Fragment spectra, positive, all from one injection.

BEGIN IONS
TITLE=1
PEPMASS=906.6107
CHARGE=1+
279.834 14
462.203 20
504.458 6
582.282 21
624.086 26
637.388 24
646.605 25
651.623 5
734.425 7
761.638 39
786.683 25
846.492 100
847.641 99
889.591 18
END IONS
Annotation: Tentative composition C47H89NO13P+. Another ion of the same compound would help confirm this. Observed at 1116 s.

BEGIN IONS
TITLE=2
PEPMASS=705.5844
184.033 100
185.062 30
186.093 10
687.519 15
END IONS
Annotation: Tentative composition C47H77O4+. This scan alone may not settle the call. Much of the strong signal is not assigned to this ion. Observed at 1115 s.

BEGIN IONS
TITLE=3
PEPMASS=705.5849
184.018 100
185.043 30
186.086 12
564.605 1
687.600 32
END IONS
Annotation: Tentative composition C47H77O4+. This scan alone may not settle the call. Much of the strong signal is not assigned to this ion. Observed at 1106 s.

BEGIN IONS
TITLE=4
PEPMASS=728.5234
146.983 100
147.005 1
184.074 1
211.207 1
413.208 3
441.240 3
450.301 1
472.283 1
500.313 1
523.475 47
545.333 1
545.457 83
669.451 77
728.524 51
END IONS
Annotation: Precursor loses C3H9N to 669.451. Fragment formulas: 669.451 C35H67NaO8P+, 545.457 C33H62NaO4+, 523.475 C33H63O4+, 146.983 C2H5NaO4P+. Ion C38H76NNaO8P+, likely [M+Na]+ of C38H76NO8P; structure open. Likely class: Glycerophospholipids. Confidence 0.90. Observed at 1102 s.

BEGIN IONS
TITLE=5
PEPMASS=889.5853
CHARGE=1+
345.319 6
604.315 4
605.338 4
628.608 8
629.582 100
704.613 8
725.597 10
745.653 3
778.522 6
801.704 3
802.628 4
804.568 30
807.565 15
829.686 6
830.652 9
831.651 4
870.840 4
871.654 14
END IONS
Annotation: Tentatively the lipid PI 38:3 (C47H85O13P, [M+H]+). This scan alone may not settle the call. Confidence 0.69. Observed at 1088 s.

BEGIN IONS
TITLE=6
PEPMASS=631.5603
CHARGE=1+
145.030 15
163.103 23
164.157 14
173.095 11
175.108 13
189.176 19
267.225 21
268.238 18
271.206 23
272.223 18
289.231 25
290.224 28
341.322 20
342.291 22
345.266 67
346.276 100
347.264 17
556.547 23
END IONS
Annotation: Formula: undetermined. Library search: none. Observed at 1087 s.

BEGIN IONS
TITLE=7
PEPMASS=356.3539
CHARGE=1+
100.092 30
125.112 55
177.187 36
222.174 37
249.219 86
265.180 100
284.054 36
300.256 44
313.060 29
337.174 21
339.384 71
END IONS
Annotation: Tentative composition C22H46NO2+. Observed at 1103 s.

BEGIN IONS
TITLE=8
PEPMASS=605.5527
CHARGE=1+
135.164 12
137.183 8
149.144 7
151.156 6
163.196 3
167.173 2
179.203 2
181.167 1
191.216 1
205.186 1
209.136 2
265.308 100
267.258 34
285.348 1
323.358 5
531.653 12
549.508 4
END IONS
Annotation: Ion formula C39H73O4+; adduct and structure open. This scan alone may not settle the call. Much of the strong signal is not assigned to this ion. Observed at 1133 s.

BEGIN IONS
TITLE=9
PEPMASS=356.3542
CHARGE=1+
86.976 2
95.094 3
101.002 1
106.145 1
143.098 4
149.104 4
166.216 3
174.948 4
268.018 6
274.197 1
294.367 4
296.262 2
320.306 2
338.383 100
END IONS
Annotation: Tentative composition C22H46NO2+. Much of the strong signal is not assigned to this ion. Observed at 1093 s.

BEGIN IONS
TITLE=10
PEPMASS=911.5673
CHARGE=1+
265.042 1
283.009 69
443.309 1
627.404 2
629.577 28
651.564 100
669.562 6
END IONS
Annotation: Ion C47H85NaO13P+, likely [M+Na]+ of C47H85O13P; structure open. This scan alone may not settle the call. Confidence 0.76. Observed at 1088 s.

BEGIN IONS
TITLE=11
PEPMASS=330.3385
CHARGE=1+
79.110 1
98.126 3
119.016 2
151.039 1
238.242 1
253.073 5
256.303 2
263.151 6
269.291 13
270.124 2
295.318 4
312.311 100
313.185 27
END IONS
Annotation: Tentative composition C20H44NO2+. Much of the strong signal is not assigned to this ion. Observed at 1086 s.

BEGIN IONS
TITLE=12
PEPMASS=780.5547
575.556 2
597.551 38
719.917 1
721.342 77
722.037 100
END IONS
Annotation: Tentative composition C42H80NNaO8P+. This scan alone may not settle the call. Much of the strong signal is not assigned to this ion. Observed at 1132 s.

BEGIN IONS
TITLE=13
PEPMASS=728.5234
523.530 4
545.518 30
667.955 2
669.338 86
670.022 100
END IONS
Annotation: Ion formula C38H76NNaO8P+; adduct and structure open. This scan alone may not settle the call. Much of the strong signal is not assigned to this ion. Observed at 1102 s.

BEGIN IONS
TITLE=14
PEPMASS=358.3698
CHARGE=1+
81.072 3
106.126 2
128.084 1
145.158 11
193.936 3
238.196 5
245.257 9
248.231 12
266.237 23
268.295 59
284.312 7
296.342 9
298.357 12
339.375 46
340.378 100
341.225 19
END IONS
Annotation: Tentative composition C22H48NO2+. This scan alone may not settle the call. Much of the strong signal is not assigned to this ion. Observed at 1091 s.

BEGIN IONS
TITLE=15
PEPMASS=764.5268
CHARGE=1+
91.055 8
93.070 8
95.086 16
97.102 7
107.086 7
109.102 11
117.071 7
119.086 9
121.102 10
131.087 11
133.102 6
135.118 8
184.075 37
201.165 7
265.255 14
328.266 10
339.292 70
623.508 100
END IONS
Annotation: Precursor loses C2H8NO4P to 623.508. Ion formula C43H75NO8P+; adduct and structure open. Likely class: Glycerophospholipids. This scan alone may not settle the call. Confidence 0.94. Observed at 1089 s.

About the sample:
Species: Homo sapiens
MS platform: LTQ Orbitrap Velos
Material: cells
Strain: HEK293T
Time: 48 h
Treatment: viral protein NSP13 plasmid
Data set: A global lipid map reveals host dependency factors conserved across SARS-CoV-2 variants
